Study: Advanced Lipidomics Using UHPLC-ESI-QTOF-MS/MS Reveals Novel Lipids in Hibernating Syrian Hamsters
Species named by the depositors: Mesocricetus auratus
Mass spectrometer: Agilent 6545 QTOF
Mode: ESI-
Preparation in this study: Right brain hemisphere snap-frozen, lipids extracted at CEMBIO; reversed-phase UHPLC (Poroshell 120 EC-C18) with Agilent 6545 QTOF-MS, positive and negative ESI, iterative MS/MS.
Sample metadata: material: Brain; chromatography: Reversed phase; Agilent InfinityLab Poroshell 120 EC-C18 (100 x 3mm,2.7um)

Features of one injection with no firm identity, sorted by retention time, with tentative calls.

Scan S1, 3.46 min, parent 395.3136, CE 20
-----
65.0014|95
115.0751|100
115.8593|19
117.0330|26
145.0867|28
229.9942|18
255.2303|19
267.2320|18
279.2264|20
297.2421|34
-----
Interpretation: Ranked ion formulas (unconfirmed): C24H43O4- 0.32.

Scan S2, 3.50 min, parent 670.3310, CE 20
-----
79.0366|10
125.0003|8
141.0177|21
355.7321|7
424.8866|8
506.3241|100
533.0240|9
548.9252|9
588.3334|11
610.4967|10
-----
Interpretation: Ranked ion formulas (unconfirmed): C37H47F3N3O3S- 0.25.

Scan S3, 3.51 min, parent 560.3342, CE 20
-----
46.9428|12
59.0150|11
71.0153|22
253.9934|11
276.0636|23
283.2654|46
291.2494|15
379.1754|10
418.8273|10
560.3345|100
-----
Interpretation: Not annotated.
